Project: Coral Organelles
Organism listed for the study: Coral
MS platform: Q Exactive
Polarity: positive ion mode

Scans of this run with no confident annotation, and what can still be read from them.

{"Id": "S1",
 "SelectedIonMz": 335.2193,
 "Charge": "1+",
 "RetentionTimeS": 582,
 "ms2": {"335.2195": [100.00, "precursor"], "247.2034": [21.51, "C15H28NaO+ (C3H4O3 lost)"], "317.2082": [20.31, "C18H30NaO3+ (H2O lost)"], "277.1409": [8.25, "C14H22NaO4+ (C4H10 lost)"], "273.2187": [4.96, "C17H30NaO+ (CH2O3 lost)"], "123.0801": 4.85, "277.1775": [4.83, "C15H26NaO3+ (C3H6O lost)"], "203.1044": [4.81, "C11H16NaO2+ (C7H16O2 lost)"], "317.1724": 3.83, "123.0415": 3.68, "185.1535": [3.48, "C11H21O2+ (C7H11NaO2 lost)"], "97.0648": [2.80, "C6H9O+"], "289.2119": 2.51, "193.0832": [2.36, "C9H14NaO3+ (C9H18O lost)"]}}
ID: Tentative composition C18H32NaO4+.

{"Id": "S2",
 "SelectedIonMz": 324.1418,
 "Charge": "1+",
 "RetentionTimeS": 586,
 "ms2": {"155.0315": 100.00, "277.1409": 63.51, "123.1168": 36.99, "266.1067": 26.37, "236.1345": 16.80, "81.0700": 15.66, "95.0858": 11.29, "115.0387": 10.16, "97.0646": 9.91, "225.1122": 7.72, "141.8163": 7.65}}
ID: By mass alone: 123.1168 C9H15+, 115.0387 C5H7O3+, 97.0646 C6H9O+, 95.0858 C7H11+, 81.0700 C6H9+. Formula candidates: C14H23NNaO6+ 0.23.

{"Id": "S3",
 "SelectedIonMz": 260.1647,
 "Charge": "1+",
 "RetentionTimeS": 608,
 "ms2": {"111.0441": [100.00, "C6H7O2+ (C10H15N lost)"], "94.0652": [45.39, "C6H8N+ (C10H14O2 lost)"], "204.1022": [20.34, "C12H14NO2+ (C4H8 lost)"], "260.1652": [20.17, "precursor"], "186.0917": [13.78, "C12H12NO+ (C4H10O lost)"], "146.0602": [13.66, "C9H8NO+ (C7H14O lost)"], "123.0807": 6.62, "165.0911": [6.35, "C10H13O2+ (C6H9N lost)"], "97.0647": [6.24, "C6H9O+ (C10H13NO lost)"], "183.1017": 5.45, "95.0856": [5.03, "C7H11+ (C9H11NO2 lost)"], "158.0966": [4.59, "C11H12N+ (C5H10O2 lost)"], "137.0962": [4.27, "C9H13O+ (C7H9NO lost)"], "109.0649": [4.19, "C7H9O+ (C9H13NO lost)"]}}
ID: C16H22NO2+; most likely C16H21NO2 as [M+H]+. No structure assigned.

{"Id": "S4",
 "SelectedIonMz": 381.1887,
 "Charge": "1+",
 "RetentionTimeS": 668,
 "ms2": {"109.1013": [100.00, "C8H13+"], "363.3260": 79.98, "381.1888": [77.39, "precursor"], "95.0856": [54.88, "C7H11+"], "123.1168": [47.39, "C9H15+"], "209.0785": [35.79, "C9H14NaO4+ (C9H16O3 lost)"], "151.1483": [34.38, "C11H19+"], "137.0962": [29.13, "C9H13O+"], "97.1013": [26.71, "C7H13+"], "83.0858": [24.66, "C6H11+"], "137.1325": [24.48, "C10H17+"], "121.1013": [23.14, "C9H13+"], "345.3150": 22.55, "123.0418": 21.33}}
ID: C18H30NaO7+; most likely C18H30O7 as [M+Na]+. No structure assigned.

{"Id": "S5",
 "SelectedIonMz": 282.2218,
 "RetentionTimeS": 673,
 "ms2": {"282.2220": [100.00, "precursor"], "247.2423": 28.56, "83.0857": [28.12, "C6H11+ (C14H17N lost)"], "97.1012": [27.71, "C7H13+ (C13H15N lost)"], "265.2528": 24.34, "95.0856": [20.53, "C7H11+ (C13H17N lost)"], "81.0700": [17.08, "C6H9+"], "135.1168": [16.88, "C10H15+ (C10H13N lost)"], "111.1168": [14.61, "C8H15+ (C12H13N lost)"], "121.1013": [14.09, "C9H13+ (C11H15N lost)"], "149.1327": [14.04, "C11H17+ (C9H11N lost)"], "114.0915": 12.30, "109.1012": [11.38, "C8H13+ (C12H15N lost)"], "100.0758": 10.44}}
ID: Tentative composition C20H28N+. The call may need more than this one scan.
Possible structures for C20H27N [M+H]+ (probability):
- N-phenyl-4-(2,4,4-trimethylpentan-2-yl)aniline, CC(C)(C)CC(C)(C)c1ccc(Nc2ccccc2)cc1 10%
- 4-(2-methylheptan-2-yl)-N-phenylaniline, CCCCCC(C)(C)c1ccc(Nc2ccccc2)cc1 3%
- other 87%

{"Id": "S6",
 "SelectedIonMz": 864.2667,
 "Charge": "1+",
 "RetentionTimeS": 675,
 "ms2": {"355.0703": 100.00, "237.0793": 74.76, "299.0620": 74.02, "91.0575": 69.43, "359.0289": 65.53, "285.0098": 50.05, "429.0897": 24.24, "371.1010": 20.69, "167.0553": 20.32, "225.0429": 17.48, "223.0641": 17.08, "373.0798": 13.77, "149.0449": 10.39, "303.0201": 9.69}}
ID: Reads as siloxane background ion.

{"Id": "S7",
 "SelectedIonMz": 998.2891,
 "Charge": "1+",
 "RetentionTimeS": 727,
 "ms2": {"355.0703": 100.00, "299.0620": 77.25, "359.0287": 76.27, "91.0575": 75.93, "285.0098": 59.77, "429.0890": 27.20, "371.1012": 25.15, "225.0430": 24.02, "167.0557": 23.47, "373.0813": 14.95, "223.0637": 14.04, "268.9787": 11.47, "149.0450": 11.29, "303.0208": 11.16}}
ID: Reads as siloxane background ion.
